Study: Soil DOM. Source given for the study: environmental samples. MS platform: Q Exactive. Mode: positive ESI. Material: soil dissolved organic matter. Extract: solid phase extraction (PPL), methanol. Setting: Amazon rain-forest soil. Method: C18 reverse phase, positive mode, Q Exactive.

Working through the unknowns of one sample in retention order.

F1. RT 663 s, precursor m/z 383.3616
{81.070, 22}[C6H9+] {83.085, 8}[C6H11+] {95.085, 32}[C7H11+] {97.101, 6}[C7H13+] {109.101, 29}[C8H13+] {123.116, 7}[C9H15+] {127.122, 6}[C7H15N2+] {128.106, 100}[C7H14NO+] {135.116, 7}[C10H15+] {145.102, 4} {145.133, 90}[C7H17N2O+] {299.270, 4} {310.309, 36}[C20H40NO+ loss of C3H7NO] {317.282, 10} {327.336, 22}[C20H43N2O+ loss of C3H4O] {335.293, 59} {352.320, 41}[C22H42NO2+ loss of CH5N] {368.174, 5} {383.363, 46}[precursor]
Likely formula C23H46N2O2 ([M+H]+, ion C23H47N2O2+). Estimated probability 0.85.

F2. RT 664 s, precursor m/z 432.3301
{81.070, 44}[C6H9+] {83.085, 51}[C6H11+] {93.069, 8}[C7H9+] {95.085, 67}[C7H11+] {97.101, 61}[C7H13+] {107.085, 16}[C8H11+] {109.101, 66}[C8H13+] {111.116, 30}[C8H15+] {119.085, 15}[C9H11+] {121.101, 20}[C9H13+] {123.116, 38}[C9H15+] {125.132, 15}[C9H17+] {133.101, 14}[C10H13+] {135.117, 16}[C10H15+] {137.132, 24}[C10H17+] {147.116, 18}[C11H15+] {149.132, 24}[C11H17+] {151.148, 20}[C11H19+] {153.127, 15}[C10H17O+] {161.132, 17}[C12H17+] {163.148, 14}[C12H19+] {165.163, 14}[C12H21+] {175.147, 18}[C13H19+] {179.178, 8}[C13H23+] {235.241, 29}[C17H31+] {245.226, 71} {263.236, 100} {295.262, 61}[C19H35O2+]
Ion formula C23H46NO6+; adduct and structure open. Estimated probability 1.00.

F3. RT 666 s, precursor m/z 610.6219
{196.169, 11}[C12H22NO+] {210.184, 56}[C13H24NO+] {227.212, 18}[C13H27N2O+] {281.294, 45}[C18H37N2+] {282.278, 100}[C18H36NO+] {299.304, 27}[C18H39N2O+] {309.325, 39}[C20H41N2+] {310.309, 100}[C20H40NO+] {327.336, 32}[C20H43N2O+] {547.519, 11} {565.565, 56}[C36H73N2O2+ loss of C2H7N]
Tentative composition C38H80N3O2+. Estimated probability 0.58.
Ranked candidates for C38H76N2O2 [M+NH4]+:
CCCCCCCCCCCCCCCCCC(=O)NCCNC(=O)CCCCCCCCCCCCCCCCC (0.47)
other (0.53)

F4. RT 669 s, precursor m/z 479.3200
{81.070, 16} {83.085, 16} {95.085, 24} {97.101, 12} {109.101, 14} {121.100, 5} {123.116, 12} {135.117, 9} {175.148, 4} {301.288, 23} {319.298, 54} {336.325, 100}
Formula candidates: C25H43N4O5+ 0.16. Low-mass fragments fit 135.117 C10H15+, 123.116 C9H15+, 109.101 C8H13+, 97.101 C7H13+, 95.085 C7H11+, 83.085 C6H11+, 81.070 C6H9+.

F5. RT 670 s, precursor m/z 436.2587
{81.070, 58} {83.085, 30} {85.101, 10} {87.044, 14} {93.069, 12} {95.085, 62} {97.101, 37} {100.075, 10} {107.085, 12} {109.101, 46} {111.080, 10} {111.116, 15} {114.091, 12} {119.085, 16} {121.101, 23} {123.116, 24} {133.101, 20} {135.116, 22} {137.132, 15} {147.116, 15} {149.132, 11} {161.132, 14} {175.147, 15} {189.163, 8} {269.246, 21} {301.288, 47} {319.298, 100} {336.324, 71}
Low-mass fragments fit 161.132 C12H17+, 147.116 C11H15+, 137.132 C10H17+, 135.116 C10H15+, 133.101 C10H13+, 123.116 C9H15+, 121.101 C9H13+, 119.085 C9H11+, 114.091 C6H12NO+, 111.116 C8H15+, 111.080 C7H11O+, 109.101 C8H13+, 107.085 C8H11+, 100.075 C5H10NO+, 97.101 C7H13+, 95.085 C7H11+, 93.069 C7H9+, 87.044 C4H7O2+, 85.101 C6H13+, 83.085 C6H11+, 81.070 C6H9+.

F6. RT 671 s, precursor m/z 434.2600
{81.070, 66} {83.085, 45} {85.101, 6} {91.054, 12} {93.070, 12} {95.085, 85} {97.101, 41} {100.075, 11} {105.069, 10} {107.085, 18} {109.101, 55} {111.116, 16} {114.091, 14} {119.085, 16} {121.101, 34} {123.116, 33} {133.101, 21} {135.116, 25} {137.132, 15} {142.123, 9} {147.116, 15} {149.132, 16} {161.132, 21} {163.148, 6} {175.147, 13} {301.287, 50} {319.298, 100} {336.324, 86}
Low-mass fragments fit 163.148 C12H19+, 161.132 C12H17+, 149.132 C11H17+, 147.116 C11H15+, 137.132 C10H17+, 135.116 C10H15+, 133.101 C10H13+, 123.116 C9H15+, 121.101 C9H13+, 119.085 C9H11+, 114.091 C6H12NO+, 111.116 C8H15+, 109.101 C8H13+, 107.085 C8H11+, 105.069 C8H9+, 100.075 C5H10NO+, 97.101 C7H13+, 95.085 C7H11+, 93.070 C7H9+, 91.054 C7H7+, 85.101 C6H13+, 83.085 C6H11+, 81.070 C6H9+.

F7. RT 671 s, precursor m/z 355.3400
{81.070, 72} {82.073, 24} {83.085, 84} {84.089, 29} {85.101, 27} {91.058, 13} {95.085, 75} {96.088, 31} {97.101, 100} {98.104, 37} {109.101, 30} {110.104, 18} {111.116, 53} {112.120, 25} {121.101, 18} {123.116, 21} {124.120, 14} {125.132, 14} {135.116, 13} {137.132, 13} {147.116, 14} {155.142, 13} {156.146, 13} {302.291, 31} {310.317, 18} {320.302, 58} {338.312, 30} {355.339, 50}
Low-mass fragments fit 155.142 C10H19O+, 147.116 C11H15+, 137.132 C10H17+, 135.116 C10H15+, 125.132 C9H17+, 123.116 C9H15+, 121.101 C9H13+, 111.116 C8H15+, 109.101 C8H13+, 97.101 C7H13+, 95.085 C7H11+, 85.101 C6H13+, 83.085 C6H11+, 81.070 C6H9+.

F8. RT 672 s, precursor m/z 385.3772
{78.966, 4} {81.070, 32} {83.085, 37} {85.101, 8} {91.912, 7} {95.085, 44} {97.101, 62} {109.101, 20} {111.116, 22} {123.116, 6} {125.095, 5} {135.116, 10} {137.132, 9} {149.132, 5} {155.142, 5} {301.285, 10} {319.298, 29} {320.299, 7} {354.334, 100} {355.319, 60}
Losses from the precursor: CH5N to 354.334. Low-mass fragments fit 155.142 C10H19O+, 137.132 C10H17+, 135.116 C10H15+, 123.116 C9H15+, 111.116 C8H15+, 109.101 C8H13+, 97.101 C7H13+, 95.085 C7H11+, 85.101 C6H13+, 83.085 C6H11+, 81.070 C6H9+.

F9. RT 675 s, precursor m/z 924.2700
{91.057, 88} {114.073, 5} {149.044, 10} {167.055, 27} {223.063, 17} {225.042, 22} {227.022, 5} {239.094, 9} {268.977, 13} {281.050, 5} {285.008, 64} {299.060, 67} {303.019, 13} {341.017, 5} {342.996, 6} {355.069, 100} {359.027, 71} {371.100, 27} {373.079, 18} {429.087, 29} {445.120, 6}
Reads as siloxane background ion. Estimated probability 0.95.

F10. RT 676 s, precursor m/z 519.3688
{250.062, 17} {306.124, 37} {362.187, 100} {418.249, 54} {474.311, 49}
Formula candidates: C30H52N2O3P+ 0.13. Losses from the precursor: C2H7N to 474.311.

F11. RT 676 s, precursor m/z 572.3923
{163.111, 21}[C11H15O+] {219.101, 5}[C13H15O3+] {219.173, 100}[C15H23O+] {219.193, 5} {221.116, 5}[C13H17O3+] {253.142, 23}[C14H21O4+] {275.162, 5} {411.214, 12} {443.241, 24}[C26H35O6+] {481.296, 12} {499.302, 30}[C30H43O6+ loss of C4H11N]
Likely formula C34H50O6 ([M+NH4]+, ion C34H54NO6+). Likely class: Benzene and substituted derivatives. Estimated probability 0.88.

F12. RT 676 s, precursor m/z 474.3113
{81.063, 5} {95.085, 7}[C7H11+] {97.101, 7}[C7H13+] {98.096, 5}[C6H12N+] {109.101, 5}[C8H13+] {123.116, 7}[C9H15+] {151.148, 5}[C11H19+] {174.103, 19} {237.039, 4} {250.062, 23}[C12H13NO3P+] {306.124, 45}[C16H21NO3P+] {336.802, 5} {362.186, 100}[C20H29NO3P+] {392.482, 4} {418.249, 36}[C24H37NO3P+ loss of C4H8] {446.943, 5} {474.310, 5}[precursor]
Tentative composition C28H45NO3P+. Likely class: Benzene and substituted derivatives. This scan alone may not settle the call. Estimated probability 0.71.
Ranked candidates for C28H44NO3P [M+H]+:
CC(C)(C)c1ccc(OP(N)(=O)Oc2ccc(C(C)(C)C)cc2C(C)(C)C)c(C(C)(C)C)c1 (in silico) (0.11)
other (0.89)

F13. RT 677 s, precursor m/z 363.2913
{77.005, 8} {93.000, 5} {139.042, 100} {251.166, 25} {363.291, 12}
Formula candidates: C20H43O3S+ 0.79. The first would be C20H42O3S as [M+H]+. Under C20H43O3S+: peaks explained: 251.166 C12H27O3S+, 139.042 C4H11O3S+, 93.000 C2H5O2S+, 77.005 C2H5OS+.

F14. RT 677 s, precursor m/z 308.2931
{81.070, 82}[C6H9+] {83.085, 50}[C6H11+] {89.059, 10} {93.070, 21}[C7H9+] {95.085, 98}[C7H11+] {97.101, 54}[C7H13+] {100.075, 20}[C5H10NO+] {105.069, 12}[C8H9+] {107.085, 21}[C8H11+] {109.101, 80}[C8H13+] {111.080, 20}[C7H11O+] {111.116, 12}[C8H15+] {119.085, 11}[C9H11+] {121.101, 34}[C9H13+] {123.116, 34}[C9H15+] {133.100, 20}[C10H13+] {135.116, 37}[C10H15+] {137.132, 19}[C10H17+] {147.116, 10}[C11H15+] {149.132, 10}[C11H17+] {161.132, 23}[C12H17+] {175.147, 21} {177.163, 10}[C13H21+] {191.178, 9}[C14H23+] {193.194, 10}[C14H25+] {273.258, 42} {291.267, 100}[C20H35O+ loss of NH3] {308.293, 55}[precursor]
Likely formula C20H37NO ([M+H]+, ion C20H38NO+). Estimated probability 0.89.

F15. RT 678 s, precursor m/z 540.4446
{83.085, 6}[C6H11+] {85.101, 13}[C6H13+] {89.059, 100} {97.101, 7}[C7H13+] {111.117, 4}[C8H15+] {117.090, 5}[C6H13O2+] {133.085, 54} {177.111, 18} {228.194, 7}[C13H26NO2+] {327.200, 7}[C14H31O8+] {523.415, 10}
[M+NH4]+ of C28H58O8; a weak lead is CCCCCCCCCCCCCCOCCOCCOCCOCCOCCOCCOCCO or something close to it. Likely class: Organooxygen compounds. Estimated probability 0.52.
Ranked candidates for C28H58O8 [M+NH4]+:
CCCCCCCCCCCCCCOCCOCCOCCOCCOCCOCCOCCO (0.52)
other (0.48)

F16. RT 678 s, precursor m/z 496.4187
{83.085, 5}[C6H11+] {85.101, 17}[C6H13+] {89.059, 100} {97.101, 5}[C7H13+] {133.085, 50} {177.111, 16} {283.174, 17}[C12H27O7+] {285.277, 8} {479.392, 17}[C26H55O7+ loss of NH3]
[M+NH4]+ of C26H54O7; a weak lead is 3,6,9,12,15,18-Hexaoxadotriacontan-1-ol, CCCCCCCCCCCCCCOCCOCCOCCOCCOCCOCCO or something close to it. Likely class: Organooxygen compounds. Estimated probability 0.59.
Ranked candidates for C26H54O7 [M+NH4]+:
3,6,9,12,15,18-Hexaoxadotriacontan-1-ol, CCCCCCCCCCCCCCOCCOCCOCCOCCOCCOCCO (0.59)
other (0.41)

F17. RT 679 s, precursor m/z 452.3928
{83.085, 4}[C6H11+] {85.101, 17}[C6H13+] {89.059, 100} {97.101, 5}[C7H13+] {133.085, 53} {177.112, 11} {239.148, 19}[C10H23O6+] {285.279, 4} {435.366, 24}[C24H51O6+ loss of NH3]
Likely CCCCCCCCCCCCCCOCCOCCOCCOCCOCCO or a close isomer (C24H50O6, [M+NH4]+). Likely class: Organooxygen compounds. Estimated probability 0.73.
Ranked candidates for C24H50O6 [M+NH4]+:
CCCCCCCCCCCCCCOCCOCCOCCOCCOCCO (0.73)
other (0.27)

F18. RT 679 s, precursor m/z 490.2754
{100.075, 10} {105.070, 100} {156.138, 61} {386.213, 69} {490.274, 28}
Formula candidates: C25H41NNaO7+ 0.39; C20H45NO10P+ 0.31. Low-mass fragments fit 156.138 C9H18NO+, 105.070 C8H9+, 100.075 C5H10NO+.

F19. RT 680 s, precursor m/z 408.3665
{85.101, 18}[C6H13+] {89.059, 100} {107.070, 7}[C4H11O3+] {133.085, 46} {151.095, 7}[C6H15O4+] {177.112, 12} {195.122, 39}[C8H19O5+] {391.340, 43}[C22H47O5+ loss of NH3]
[M+NH4]+ of C22H46O5; a weak lead is 2-[2-[2-(2-tetradecoxyethoxy)ethoxy]ethoxy]ethanol, CCCCCCCCCCCCCCOCCOCCOCCOCCO or something close to it. Likely class: Organooxygen compounds. Estimated probability 0.69.
Ranked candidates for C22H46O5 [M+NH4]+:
2-[2-[2-(2-tetradecoxyethoxy)ethoxy]ethoxy]ethanol, CCCCCCCCCCCCCCOCCOCCOCCOCCO (0.69)
other (0.31)
